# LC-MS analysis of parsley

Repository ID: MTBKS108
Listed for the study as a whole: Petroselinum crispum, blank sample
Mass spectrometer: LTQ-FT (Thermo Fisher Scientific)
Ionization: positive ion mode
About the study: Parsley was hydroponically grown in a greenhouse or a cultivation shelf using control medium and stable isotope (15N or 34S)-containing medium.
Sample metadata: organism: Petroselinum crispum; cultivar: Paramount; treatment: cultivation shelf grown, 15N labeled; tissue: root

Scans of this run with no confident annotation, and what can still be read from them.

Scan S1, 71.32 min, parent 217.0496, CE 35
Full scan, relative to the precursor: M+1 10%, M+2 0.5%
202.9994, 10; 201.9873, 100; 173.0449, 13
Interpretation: Tentative composition C12H9O4+. A better scan would help confirm this. Much of the strong signal is not assigned to this ion.

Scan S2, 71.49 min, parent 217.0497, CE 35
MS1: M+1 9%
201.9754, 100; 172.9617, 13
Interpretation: Tentative composition C12H9O4+. A better scan would help confirm this. Much of the strong signal is not assigned to this ion.

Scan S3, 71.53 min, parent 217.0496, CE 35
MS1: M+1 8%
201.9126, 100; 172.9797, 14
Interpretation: Tentative composition C12H9O4+. A better scan would help confirm this. Much of the strong signal is not assigned to this ion.

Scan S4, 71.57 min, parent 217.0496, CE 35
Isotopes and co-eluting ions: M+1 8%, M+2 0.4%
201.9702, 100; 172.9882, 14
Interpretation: Tentative composition C12H9O4+. A better scan would help confirm this. Much of the strong signal is not assigned to this ion.

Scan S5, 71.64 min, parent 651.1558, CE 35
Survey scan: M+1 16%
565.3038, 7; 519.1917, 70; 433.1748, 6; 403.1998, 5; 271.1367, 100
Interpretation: Tentative formulas, best first: C21H37N2O17P2+ (score 0.60, explains 67%). Top candidate: [M+H]+ of C21H36N2O17P2. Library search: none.

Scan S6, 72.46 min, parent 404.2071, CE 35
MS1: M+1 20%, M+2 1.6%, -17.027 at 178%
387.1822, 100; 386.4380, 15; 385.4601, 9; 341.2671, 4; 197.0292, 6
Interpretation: Formula: undetermined. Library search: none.

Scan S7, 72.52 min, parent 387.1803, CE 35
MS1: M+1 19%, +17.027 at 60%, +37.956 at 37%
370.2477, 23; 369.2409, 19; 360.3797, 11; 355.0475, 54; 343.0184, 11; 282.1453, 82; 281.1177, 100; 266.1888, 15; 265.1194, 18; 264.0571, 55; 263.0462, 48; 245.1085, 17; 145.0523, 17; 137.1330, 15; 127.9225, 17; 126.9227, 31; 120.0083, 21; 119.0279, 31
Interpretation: Tentative composition C22H27O6+. Much of the strong signal is not assigned to this ion.

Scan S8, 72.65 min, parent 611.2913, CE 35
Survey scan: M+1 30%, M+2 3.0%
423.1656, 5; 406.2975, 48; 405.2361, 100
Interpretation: Tentative formulas, best first: C35H42F3N2O2S+ (score 0.41, explains 96%). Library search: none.

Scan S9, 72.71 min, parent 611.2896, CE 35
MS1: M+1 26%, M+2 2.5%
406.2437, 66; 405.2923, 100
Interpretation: Tentative formulas, best first: C32H43N4O6S+ (score 0.09, explains 84%). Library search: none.

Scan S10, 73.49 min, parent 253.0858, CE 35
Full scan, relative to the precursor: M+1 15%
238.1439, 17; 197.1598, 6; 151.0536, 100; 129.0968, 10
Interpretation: Tentative formulas, best first: C16H13O3+ (score 0.71, explains 46%). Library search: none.

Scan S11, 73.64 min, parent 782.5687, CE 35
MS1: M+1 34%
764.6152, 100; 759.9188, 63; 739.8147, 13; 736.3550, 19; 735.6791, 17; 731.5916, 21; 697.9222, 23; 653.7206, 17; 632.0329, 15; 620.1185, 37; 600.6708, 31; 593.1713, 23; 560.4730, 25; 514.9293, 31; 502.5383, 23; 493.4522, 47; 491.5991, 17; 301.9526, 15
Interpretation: Tentative composition C44H81NO8P+. Much of the strong signal is not assigned to this ion.

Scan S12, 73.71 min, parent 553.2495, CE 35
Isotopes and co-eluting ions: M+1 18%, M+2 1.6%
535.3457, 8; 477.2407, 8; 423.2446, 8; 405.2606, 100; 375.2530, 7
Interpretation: Tentative formulas, best first: C32H36F3N2OS+ (score 0.43, explains 70%). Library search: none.

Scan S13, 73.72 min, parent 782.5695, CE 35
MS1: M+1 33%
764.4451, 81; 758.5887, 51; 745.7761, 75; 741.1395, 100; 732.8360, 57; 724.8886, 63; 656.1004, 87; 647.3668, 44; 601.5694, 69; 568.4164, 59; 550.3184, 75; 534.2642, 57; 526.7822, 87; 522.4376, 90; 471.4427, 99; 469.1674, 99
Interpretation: Tentative composition C44H81NO8P+. Much of the strong signal is not assigned to this ion.

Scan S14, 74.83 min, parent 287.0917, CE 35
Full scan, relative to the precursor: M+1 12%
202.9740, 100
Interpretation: Tentative composition C16H15O5+. A better scan would help confirm this. Much of the strong signal is not assigned to this ion.

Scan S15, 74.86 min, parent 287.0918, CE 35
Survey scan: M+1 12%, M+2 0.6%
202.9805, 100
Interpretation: Tentative composition C16H15O5+. A better scan would help confirm this. Much of the strong signal is not assigned to this ion.

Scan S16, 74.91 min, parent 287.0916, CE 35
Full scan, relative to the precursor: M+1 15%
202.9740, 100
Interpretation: Tentative composition C16H15O5+. A better scan would help confirm this. Much of the strong signal is not assigned to this ion.

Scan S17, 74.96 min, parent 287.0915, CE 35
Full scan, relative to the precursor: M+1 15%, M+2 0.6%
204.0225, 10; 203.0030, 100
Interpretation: Tentative composition C16H15O5+. A better scan would help confirm this. Much of the strong signal is not assigned to this ion.

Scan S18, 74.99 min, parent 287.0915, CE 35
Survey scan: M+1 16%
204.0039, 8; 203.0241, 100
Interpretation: Tentative composition C16H15O5+. A better scan would help confirm this. Much of the strong signal is not assigned to this ion.

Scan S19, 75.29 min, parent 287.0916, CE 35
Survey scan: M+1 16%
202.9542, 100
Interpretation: Tentative composition C16H15O5+. A better scan would help confirm this. Much of the strong signal is not assigned to this ion.

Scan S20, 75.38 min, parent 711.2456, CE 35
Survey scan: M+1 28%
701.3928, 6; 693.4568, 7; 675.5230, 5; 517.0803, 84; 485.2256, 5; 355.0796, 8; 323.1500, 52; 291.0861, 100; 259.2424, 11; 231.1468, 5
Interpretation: Tentative formulas, best first: C26H44N2NaO19+ (score 0.12, explains 72%). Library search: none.

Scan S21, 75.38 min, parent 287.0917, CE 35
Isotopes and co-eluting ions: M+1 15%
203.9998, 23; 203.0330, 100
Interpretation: Tentative composition C16H15O5+. Likely class: Coumarins and derivatives.
Peaks:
203.0330 = C11H7O4+ (loss of C5H8O)
Candidates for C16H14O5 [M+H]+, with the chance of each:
Oxypeucedanin, CC1(C)OC1COc1c2ccoc2cc2oc(=O)ccc12, p=26%
something else, p=74%

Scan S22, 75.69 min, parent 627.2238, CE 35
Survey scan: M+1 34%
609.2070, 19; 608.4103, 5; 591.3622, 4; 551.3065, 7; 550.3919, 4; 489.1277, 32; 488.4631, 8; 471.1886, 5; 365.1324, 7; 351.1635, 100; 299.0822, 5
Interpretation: Tentative formulas, best first: C35H33F2N4O3S+ (score 0.17, explains 60%). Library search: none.

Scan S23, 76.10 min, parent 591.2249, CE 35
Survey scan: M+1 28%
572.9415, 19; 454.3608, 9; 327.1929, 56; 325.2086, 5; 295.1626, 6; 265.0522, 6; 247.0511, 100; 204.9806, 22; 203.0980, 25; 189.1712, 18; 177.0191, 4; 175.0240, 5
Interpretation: Tentative formulas, best first: C18H41N4NaO14P+ (score 0.10, explains 78%). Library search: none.

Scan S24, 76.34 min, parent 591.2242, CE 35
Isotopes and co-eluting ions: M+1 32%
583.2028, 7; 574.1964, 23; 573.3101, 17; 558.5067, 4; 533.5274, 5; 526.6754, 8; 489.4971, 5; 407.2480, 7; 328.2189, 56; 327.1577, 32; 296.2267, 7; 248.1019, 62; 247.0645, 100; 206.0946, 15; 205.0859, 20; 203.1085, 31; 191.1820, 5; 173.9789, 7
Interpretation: Losses from the precursor: NH3 to 574.1964. Tentative formulas, best first: C29H36N4NaO6S+ (score 0.08, explains 72%). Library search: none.

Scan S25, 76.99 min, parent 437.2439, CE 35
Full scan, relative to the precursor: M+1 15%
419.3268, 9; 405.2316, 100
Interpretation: Tentative formulas, best first: C26H33N2O4+ (score 0.23, explains 60%). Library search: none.
